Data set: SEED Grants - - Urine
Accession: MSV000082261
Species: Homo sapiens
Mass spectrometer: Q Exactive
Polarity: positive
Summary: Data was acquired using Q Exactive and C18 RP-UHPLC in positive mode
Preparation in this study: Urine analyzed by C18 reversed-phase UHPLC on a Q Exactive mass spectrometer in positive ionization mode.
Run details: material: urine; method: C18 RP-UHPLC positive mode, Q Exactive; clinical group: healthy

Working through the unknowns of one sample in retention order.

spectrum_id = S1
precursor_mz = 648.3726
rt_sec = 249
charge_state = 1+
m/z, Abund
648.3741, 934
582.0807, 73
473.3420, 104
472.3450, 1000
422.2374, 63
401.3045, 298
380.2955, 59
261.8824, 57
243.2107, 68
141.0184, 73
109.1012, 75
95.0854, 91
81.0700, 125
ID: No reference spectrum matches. No confident formula. Small ions: 141.0184 C6H5O4+, 109.1012 C8H13+, 95.0854 C7H11+, 81.0700 C6H9+.

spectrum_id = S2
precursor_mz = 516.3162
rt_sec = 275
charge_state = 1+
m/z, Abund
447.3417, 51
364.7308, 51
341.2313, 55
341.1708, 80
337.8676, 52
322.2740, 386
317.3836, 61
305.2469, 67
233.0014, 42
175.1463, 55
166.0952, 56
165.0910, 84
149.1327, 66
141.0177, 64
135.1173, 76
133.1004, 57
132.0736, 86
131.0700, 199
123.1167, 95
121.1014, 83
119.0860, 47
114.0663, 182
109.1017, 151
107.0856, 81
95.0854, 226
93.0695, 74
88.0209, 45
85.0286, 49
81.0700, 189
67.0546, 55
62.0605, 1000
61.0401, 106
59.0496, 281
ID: Fragments: 322.2740 C20H36NO2+, 62.0605 C2H8NO+, 59.0496 C3H7O+. Tentative composition C26H46NO9+. (p = 0.82)

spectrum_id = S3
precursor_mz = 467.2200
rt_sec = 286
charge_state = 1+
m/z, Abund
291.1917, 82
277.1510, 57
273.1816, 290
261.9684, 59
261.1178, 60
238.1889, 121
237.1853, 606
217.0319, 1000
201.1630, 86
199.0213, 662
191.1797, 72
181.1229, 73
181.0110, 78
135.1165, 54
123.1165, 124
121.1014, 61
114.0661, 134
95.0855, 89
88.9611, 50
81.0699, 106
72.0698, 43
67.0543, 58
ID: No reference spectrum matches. No confident formula. Small ions: 135.1165 C10H15+, 123.1165 C9H15+, 121.1014 C9H13+, 114.0661 C4H8N3O+, 95.0855 C7H11+, 81.0699 C6H9+, 67.0543 C5H7+.

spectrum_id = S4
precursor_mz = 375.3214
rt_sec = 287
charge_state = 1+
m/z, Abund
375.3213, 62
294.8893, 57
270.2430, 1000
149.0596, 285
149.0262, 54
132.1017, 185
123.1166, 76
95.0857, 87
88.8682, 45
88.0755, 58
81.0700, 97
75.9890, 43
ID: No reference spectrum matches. Ranked ion formulas (unconfirmed): C20H43N2O4+, score 0.86. Under C20H43N2O4+: fragment formulas: 270.2430 C16H32NO2+, 149.0596 C9H9O2+.

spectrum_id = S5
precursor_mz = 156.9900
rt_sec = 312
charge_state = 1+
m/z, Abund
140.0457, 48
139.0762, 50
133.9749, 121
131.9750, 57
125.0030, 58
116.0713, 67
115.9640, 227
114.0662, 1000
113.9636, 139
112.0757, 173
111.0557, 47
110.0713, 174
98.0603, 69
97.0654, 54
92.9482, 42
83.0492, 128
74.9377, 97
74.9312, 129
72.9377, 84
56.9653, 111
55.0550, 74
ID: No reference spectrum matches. No confident formula.

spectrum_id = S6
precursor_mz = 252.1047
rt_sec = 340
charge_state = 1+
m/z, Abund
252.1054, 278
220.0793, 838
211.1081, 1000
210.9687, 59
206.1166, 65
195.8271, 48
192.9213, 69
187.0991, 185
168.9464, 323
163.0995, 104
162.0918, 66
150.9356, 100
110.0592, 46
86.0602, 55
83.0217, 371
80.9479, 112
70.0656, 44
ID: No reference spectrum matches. No confident formula. Mass differences fit CH4O to 220.0793. Small ions: 86.0602 C4H8NO+.

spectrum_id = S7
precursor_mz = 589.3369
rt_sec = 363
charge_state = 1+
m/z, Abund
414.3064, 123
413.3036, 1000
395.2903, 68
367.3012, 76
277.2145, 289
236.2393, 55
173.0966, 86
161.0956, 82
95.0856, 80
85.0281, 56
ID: Tentative composition C33H49O9+. (p = 0.78)

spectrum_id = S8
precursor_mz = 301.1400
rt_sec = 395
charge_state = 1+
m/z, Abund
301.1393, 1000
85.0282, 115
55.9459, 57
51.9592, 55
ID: C16H22NaO4+; most likely C16H22O4 as [M+Na]+. No structure assigned. Class: Benzene and substituted derivatives. Another ion of the same compound would help confirm this. (p = 0.88)

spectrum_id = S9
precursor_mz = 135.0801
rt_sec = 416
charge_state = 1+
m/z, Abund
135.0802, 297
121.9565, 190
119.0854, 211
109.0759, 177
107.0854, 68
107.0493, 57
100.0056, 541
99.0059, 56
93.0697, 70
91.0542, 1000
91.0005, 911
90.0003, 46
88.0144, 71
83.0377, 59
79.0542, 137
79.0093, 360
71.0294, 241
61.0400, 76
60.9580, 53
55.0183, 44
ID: Fragments: 93.0697 C7H9+, 91.0542 C7H7+, 79.0542 C6H7+. C9H11O+; most likely C9H10O as [M+H]+. No structure assigned.

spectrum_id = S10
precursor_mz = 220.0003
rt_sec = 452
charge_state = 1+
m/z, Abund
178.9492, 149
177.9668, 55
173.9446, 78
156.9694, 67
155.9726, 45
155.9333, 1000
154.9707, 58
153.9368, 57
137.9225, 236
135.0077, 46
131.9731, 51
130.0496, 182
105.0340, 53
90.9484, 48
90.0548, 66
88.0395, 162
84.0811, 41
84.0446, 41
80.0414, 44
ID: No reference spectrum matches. No confident formula. Small ions: 88.0395 C3H6NO2+.

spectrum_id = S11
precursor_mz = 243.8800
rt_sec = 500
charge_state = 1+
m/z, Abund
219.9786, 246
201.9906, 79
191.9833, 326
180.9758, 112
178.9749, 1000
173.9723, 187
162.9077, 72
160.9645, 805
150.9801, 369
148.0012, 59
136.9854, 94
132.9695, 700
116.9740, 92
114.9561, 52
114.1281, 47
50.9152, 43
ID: Reads as inorganic or metal-containing ion. (p = 0.65)

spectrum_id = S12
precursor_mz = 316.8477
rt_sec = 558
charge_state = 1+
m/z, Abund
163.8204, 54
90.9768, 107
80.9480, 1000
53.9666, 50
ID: Reads as inorganic or metal-containing ion. (p = 0.65)

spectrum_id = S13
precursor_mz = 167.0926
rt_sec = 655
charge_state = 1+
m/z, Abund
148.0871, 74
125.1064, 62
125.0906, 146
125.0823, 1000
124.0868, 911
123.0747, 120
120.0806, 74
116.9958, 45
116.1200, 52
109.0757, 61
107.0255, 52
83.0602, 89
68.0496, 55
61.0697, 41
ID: Peaks explained: 125.0823 C5H9N4+, 124.0868 C6H10N3+, 109.0757 C6H9N2+, 83.0602 C4H7N2+. C7H11N4O+; most likely C7H10N4O as [M+H]+. No structure assigned. (p = 0.87).
Candidates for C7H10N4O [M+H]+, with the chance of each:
- N-(2-amino-6-methylpyrimidin-4-yl)acetamide, CC(=O)Nc1cc(C)nc(N)n1 (0.29)
- CC(=O)Nc1nc(C)nc(C)n1 (in silico) (0.05)
- something else (0.66)

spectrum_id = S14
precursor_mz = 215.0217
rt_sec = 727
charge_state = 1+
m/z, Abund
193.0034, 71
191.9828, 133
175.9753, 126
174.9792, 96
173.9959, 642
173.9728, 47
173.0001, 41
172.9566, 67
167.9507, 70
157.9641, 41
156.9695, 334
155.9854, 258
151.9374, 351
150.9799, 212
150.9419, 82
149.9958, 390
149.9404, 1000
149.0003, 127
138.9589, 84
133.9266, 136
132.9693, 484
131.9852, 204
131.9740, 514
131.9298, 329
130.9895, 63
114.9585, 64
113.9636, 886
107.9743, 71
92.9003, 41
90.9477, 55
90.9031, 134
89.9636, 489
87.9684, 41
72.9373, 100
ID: Reads as inorganic or metal-containing ion. (p = 0.80)
